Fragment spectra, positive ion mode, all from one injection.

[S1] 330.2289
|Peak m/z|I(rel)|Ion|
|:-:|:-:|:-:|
|105.0340|27|C7H5O+|
|125.0596|5|C7H9O2+|
|127.1129|2||
|149.0604|100|C9H9O2+|
|149.0966|2||
|150.0637|6||
|191.1076|3||
|209.1183|12||
|295.1923|2||
Result: C17H32NO5+; most likely C17H28O5 as [M+NH4]+. No structure assigned. A better scan would help confirm this. (p = 0.73). Retention time: 4.4 min.

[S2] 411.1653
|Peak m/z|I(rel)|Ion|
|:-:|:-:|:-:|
|95.0499|15|C6H7O+|
|105.0337|10|C7H5O+|
|105.0697|10|C8H9+|
|107.0860|21|C8H11+|
|109.0676|9||
|121.0648|14|C8H9O+|
|125.0948|9|C6H14NaO+|
|131.0860|36|C10H11+|
|135.0793|7||
|145.1023|7|C11H13+|
|149.0970|69|C10H13O+|
|153.0901|8|C9H13O2+|
|209.1210|7||
|217.1585|9|C15H21O+|
|231.1006|22|C12H16NaO3+|
|291.1212|54||
|292.1243|11||
|351.1421|100|C16H24NaO7+ (C2H4O2 lost)|
|352.1497|10||
|409.2299|23||
|409.2613|24||
|411.1648|93|C18H28NaO9+ precursor|
Result: C18H28NaO9+; most likely C18H28O9 as [M+Na]+. No structure assigned. A better scan would help confirm this. (p = 0.88). Retention time: 4.4 min.

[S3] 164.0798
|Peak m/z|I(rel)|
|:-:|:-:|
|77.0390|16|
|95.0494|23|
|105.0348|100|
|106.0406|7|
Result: Ion formula C10H11O2+; adduct and structure open. What was isolated is the M+1 isotope of that ion. (p = 0.90). Retention time: 4.4 min.

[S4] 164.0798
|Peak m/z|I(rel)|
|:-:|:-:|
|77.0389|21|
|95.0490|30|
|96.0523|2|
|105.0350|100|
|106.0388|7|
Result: Ion formula probably C10H11O2+. What was isolated is the M+1 isotope of that ion. Retention time: 4.5 min.

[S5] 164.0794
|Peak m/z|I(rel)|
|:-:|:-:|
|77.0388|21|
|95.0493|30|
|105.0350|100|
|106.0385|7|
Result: Ion formula C10H11O2+; adduct and structure open. What was isolated is the M+1 isotope of that ion. Retention time: 4.6 min.

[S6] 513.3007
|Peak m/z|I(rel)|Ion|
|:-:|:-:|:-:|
|85.0285|28|C4H5O2+|
|105.0704|6|C8H9+|
|119.0855|8|C9H11+|
|130.0866|21|C6H12NO2+|
|131.0877|3||
|133.1011|9|C10H13+|
|144.1023|24|C7H14NO2+|
|145.1028|3||
|147.1176|4|C11H15+|
|148.0972|5|C6H14NO3+|
|183.0661|6|C9H11O4+|
|189.1638|12|C14H21+|
|203.1801|7|C15H23+|
|231.1757|4|C16H23O+|
|242.1394|4|C12H20NO4+|
|243.1468|5||
|274.1108|6|C12H20NO4S+|
|333.2074|19||
|334.2107|4||
|378.2649|5||
|426.2693|3|C23H40NO4S+ (C3H5NO2 lost)|
|513.3002|100|C26H45N2O6S+ precursor|
Result: Ion formula probably C26H45N2O6S+. (p = 0.56). Retention time: 4.6 min.
Candidates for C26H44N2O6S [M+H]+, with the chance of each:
- CCCCCCCC=CC=CC=CC(CC(=O)OC(CC(=O)[O-])C[N+](C)(C)C)SCC(N)C(=O)O (in silico), p=15%
- none of these, p=85%

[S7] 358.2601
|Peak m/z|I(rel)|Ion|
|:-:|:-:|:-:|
|81.0699|28|C6H9+|
|85.0275|9|C4H5O2+|
|93.0692|6|C7H9+|
|95.0852|30|C7H11+|
|105.0335|90|C7H5O+|
|105.0702|5|C8H9+|
|109.0627|5||
|109.1013|6|C8H13+|
|111.0414|6||
|123.0785|6||
|125.0985|8||
|131.0856|10|C10H11+|
|135.0822|5||
|137.1322|36|C10H17+|
|149.0603|6|C9H9O2+|
|149.0964|5|C10H13O+|
|155.1435|18|C10H19O+|
|163.0762|100|C10H11O2+|
|164.0790|7||
|269.1068|6||
|287.1204|5||
|358.2603|35|C19H36NO5+ precursor|
Result: Ion formula probably C19H36NO5+. A better scan would help confirm this. (p = 0.74). Retention time: 4.7 min.

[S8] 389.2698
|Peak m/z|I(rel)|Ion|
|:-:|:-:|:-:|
|107.0853|21|C8H11+|
|119.0857|34|C9H11+|
|133.1012|22|C10H13+|
|143.0855|19|C11H11+|
|145.1012|45|C11H13+|
|147.1170|19|C11H15+|
|157.1016|31|C12H13+|
|159.1177|29|C12H15+|
|169.1021|18|C13H13+|
|171.1170|18|C13H15+|
|185.1336|24|C14H17+|
|197.1328|21|C15H17+|
|199.1484|19|C15H19+|
|211.1487|46|C16H19+|
|225.1648|24|C17H21+|
|229.1602|27|C16H21O+|
|245.1535|26|C16H21O2+|
|247.1694|25|C16H23O2+|
|335.2365|30|C24H31O+ (3 H2O lost)|
|353.2483|100|C24H33O2+ (2 H2O lost)|
|354.2514|27||
|371.2583|48|C24H35O3+ (H2O lost)|
Result: Likely CC(CCC(=O)O)C1CCC2C3C(O)C(O)C4CC(O)CCC4(C)C3CC(O)C12C or a close isomer (C24H40O6, [M+H-2H2O]+). Class: Steroids and steroid derivatives. (p = 0.82). Retention time: 4.7 min.
Candidates, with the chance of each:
- 3beta,7alpha,12alpha-Trihydroxychol-5-en-24-oic Acid, CC(CCC(=O)O)C1CCC2C3C(O)C=C4CC(O)CCC4(C)C3CC(O)C12C as [M+H-H2O]+, p=11%
- CC(CCC(=O)O)C1CCC2C3C(O)C(O)C4CC(O)CCC4(C)C3CC(O)C12C as [M+H-2H2O]+, p=5%
- CC(CCC(=O)O)C1CCC2C3C(=O)C(O)C4CC(O)CCC4(C)C3CCC12C as [M+H-H2O]+, p=4%
- none of these, p=80%

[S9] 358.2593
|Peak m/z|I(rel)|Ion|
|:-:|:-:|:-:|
|91.0538|10|C7H7+|
|95.0855|25|C7H11+|
|97.0624|7||
|105.0334|89|C7H5O+|
|105.0709|10|C8H9+|
|107.0854|12|C8H11+|
|109.0617|8||
|109.1022|7|C8H13+|
|117.0693|9|C9H9+|
|123.0793|8|C8H11O+|
|133.1008|8|C10H13+|
|137.1331|17|C10H17+|
|147.1164|8|C11H15+|
|153.0915|9|C9H13O2+|
|155.1417|13||
|161.1363|7||
|163.0758|100|C10H11O2+|
|175.1120|12|C12H15O+|
|176.1138|8||
|235.1355|10||
|236.1376|8||
|358.2579|26|C19H36NO5+ precursor|
Result: Ion formula probably C19H36NO5+. (p = 0.54). Retention time: 4.8 min.

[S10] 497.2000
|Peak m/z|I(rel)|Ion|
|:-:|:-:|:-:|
|95.0488|3||
|117.0705|9|C9H9+|
|131.0849|4||
|133.1015|6|C10H13+|
|147.1172|2||
|157.1019|5|C12H13+|
|175.1121|11|C12H15O+|
|201.1646|2||
|235.1318|4||
|257.1143|5|C14H18NaO3+|
|259.0946|100|C13H16NaO4+|
|260.0968|13||
|261.1096|60|C13H18NaO4+|
|262.1123|8||
|317.1353|10|C16H22NaO5+|
|377.1573|20||
|378.1624|4||
|437.1796|29|C20H30NaO9+ (C2H4O2 lost)|
|438.1842|9||
|464.2826|4||
|495.2557|2||
|497.1989|29|C22H34NaO11+ precursor|
Result: Ion formula probably C22H34NaO11+. A better scan would help confirm this. (p = 0.76). Retention time: 4.8 min.

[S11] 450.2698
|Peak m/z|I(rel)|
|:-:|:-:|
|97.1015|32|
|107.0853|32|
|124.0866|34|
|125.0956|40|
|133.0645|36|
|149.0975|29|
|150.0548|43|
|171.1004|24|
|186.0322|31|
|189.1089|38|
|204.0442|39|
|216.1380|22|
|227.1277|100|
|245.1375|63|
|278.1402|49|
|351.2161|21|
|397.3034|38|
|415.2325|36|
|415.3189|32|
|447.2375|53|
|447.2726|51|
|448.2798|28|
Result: Ion formula C21H40NO9+; adduct and structure open. A better scan would help confirm this. Retention time: 4.9 min.

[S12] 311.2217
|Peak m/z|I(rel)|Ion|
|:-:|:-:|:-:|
|83.0848|5|C6H11+|
|91.0539|6|C7H7+|
|95.0484|5|C6H7O+|
|95.0843|8|C7H11+|
|97.1015|6|C7H13+|
|105.0330|44|C7H5O+|
|107.0852|9|C8H11+|
|109.0644|6|C7H9O+|
|109.1017|8|C8H13+|
|121.1010|6|C9H13+|
|123.0789|6||
|125.0579|8||
|125.0954|5|C8H13O+|
|131.0847|7|C10H11+|
|133.1002|11|C10H13+|
|147.1173|5|C11H15+|
|149.0593|100|C9H9O2+|
|149.0974|7|C10H13O+|
|159.1169|7|C12H15+|
|215.0220|7||
|275.2029|8|C18H27O2+ (2 H2O lost)|
|293.2103|13|C18H29O3+ (H2O lost)|
Result: C18H31O4+; most likely C18H30O4 as [M+H]+. No structure assigned. (p = 0.85). Retention time: 4.9 min.

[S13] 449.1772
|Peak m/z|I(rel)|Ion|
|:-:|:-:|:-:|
|97.0979|1||
|107.0871|1||
|121.1000|1||
|123.0795|1|C8H11O+|
|125.0963|3|C8H13O+|
|133.1001|1||
|139.1091|2|C7H16NaO+|
|149.0589|2|C9H9O2+|
|149.0954|1|C10H13O+|
|171.1008|2|C9H15O3+|
|189.1120|3|C9H17O4+|
|203.1275|3|C10H19O4+|
|227.1294|4|C12H19O4+|
|233.0780|2|C11H14NaO4+|
|241.1424|5||
|245.1386|5|C12H21O5+|
|259.1543|4|C13H23O5+|
|333.0942|28|C15H18NaO7+|
|334.0984|4||
|447.2363|4||
|447.2719|3||
|449.1764|100|C21H30NaO9+ precursor|
Result: Ion formula probably C21H30NaO9+. A better scan would help confirm this. (p = 0.80). Retention time: 5.0 min.

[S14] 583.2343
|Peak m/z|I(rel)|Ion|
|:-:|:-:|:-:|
|95.0485|5|C6H7O+|
|117.0690|4|C9H9+|
|143.0849|23|C11H11+|
|144.0871|4||
|159.1163|8|C12H15+|
|183.1165|7|C14H15+|
|201.1267|28||
|202.1307|5||
|261.1495|5|C16H21O3+|
|283.1295|7|C16H20NaO3+|
|343.1513|14|C18H24NaO5+|
|355.2615|9||
|403.1720|25|C20H28NaO7+|
|404.1752|4||
|463.1913|42|C22H32NaO9+|
|464.1953|11||
|523.2139|67|C24H36NaO11+ (C2H4O2 lost)|
|524.2158|18||
|525.2187|5||
|580.3563|4||
|581.3639|4||
|583.2344|100|C26H40NaO13+ precursor|
Result: Ion formula probably C26H40NaO13+. (p = 0.58). Retention time: 5.1 min.

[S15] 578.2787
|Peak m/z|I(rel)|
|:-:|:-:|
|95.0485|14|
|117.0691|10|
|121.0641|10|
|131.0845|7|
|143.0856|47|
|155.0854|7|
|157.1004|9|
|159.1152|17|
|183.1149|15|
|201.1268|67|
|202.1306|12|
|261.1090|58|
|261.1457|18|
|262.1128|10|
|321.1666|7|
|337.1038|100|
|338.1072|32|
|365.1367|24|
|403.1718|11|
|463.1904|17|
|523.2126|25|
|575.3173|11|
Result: Ion formula probably C26H44NO13+. A better scan would help confirm this. Some main peaks are unassigned, so the spectrum may be mixed. Retention time: 5.1 min.

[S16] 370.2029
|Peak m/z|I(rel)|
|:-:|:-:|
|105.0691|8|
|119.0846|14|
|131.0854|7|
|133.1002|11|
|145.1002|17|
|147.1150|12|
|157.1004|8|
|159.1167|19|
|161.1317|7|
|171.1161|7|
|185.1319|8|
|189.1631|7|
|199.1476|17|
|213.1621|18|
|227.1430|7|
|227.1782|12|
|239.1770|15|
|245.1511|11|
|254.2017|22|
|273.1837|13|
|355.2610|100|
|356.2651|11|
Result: Ion formula C19H32NO4S+; adduct and structure open. A better scan would help confirm this. Some main peaks are unassigned, so the spectrum may be mixed. Retention time: 5.2 min.

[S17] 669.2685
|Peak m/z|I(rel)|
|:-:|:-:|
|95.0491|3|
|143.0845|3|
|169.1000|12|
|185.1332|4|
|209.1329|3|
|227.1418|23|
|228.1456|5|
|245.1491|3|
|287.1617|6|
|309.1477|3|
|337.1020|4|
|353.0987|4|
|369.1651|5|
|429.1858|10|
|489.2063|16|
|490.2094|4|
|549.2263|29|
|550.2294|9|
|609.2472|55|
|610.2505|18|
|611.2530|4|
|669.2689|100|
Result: Neutral losses: C2H4O2 to 609.2472, C6H12O6 to 489.2063. Retention time: 5.3 min.

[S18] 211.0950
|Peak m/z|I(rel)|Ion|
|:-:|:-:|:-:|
|77.0377|11|C6H5+ phenyl|
|95.0484|13|C6H7O+|
|105.0327|100|C7H5O+ benzoyl|
|106.0357|8||
|149.0576|52||
|150.0628|4||
Result: Likely 2-(2-Hydroxyethoxy)ethyl benzoate, O=C(OCCOCCO)c1ccccc1 (C11H14O4, [M+H]+). Class: Benzene and substituted derivatives. (p = 0.75). Retention time: 5.4 min.
Candidates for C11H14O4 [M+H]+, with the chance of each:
- 2-(2-Hydroxyethoxy)ethyl benzoate, O=C(OCCOCCO)c1ccccc1, p=75%
- none of these, p=25%

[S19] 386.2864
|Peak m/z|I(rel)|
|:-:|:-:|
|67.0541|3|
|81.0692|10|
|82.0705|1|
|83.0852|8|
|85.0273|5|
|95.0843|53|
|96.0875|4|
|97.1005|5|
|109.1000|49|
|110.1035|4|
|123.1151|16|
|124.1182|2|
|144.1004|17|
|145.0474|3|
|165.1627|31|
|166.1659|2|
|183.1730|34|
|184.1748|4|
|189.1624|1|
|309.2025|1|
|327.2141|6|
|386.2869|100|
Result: Neutral losses: C3H9N to 327.2141. Small ions: 97.1005 C7H13+, 83.0852 C6H11+, 67.0541 C5H7+. Retention time: 5.4 min.

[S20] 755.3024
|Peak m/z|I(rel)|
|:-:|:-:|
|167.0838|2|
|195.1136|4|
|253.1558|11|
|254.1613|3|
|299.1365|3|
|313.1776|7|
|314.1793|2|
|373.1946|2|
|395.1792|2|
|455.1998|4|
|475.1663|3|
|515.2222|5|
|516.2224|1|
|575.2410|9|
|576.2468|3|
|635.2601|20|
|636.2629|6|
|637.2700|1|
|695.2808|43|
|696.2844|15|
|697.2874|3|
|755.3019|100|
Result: Neutral losses: C2H4O2 to 695.2808, C6H12O6 to 575.2410. Retention time: 5.5 min.

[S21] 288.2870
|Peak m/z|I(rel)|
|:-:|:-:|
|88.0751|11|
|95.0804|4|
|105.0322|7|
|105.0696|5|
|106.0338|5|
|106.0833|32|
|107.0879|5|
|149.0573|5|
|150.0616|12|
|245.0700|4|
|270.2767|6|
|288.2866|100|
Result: Neutral losses: H2O to 270.2767. Small ions: 88.0751 C4H10NO+. Retention time: 5.6 min.

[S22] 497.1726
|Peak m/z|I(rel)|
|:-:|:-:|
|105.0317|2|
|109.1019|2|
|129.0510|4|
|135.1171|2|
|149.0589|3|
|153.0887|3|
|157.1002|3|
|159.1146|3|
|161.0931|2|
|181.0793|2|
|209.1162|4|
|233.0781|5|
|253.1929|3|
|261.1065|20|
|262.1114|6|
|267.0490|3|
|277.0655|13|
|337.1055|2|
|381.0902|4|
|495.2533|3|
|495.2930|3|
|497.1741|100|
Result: Small ions: 135.1171 C10H15+, 109.1019 C8H13+. Retention time: 5.6 min.

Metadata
Species: Homo sapiens
Mass spectrometer: maXis
Preparation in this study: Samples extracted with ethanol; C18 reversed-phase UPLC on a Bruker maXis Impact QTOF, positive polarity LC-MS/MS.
Material: feces
Method: C18 RP-UPLC maXis Impact positive mode
Clinical group: healthy late preterm infant
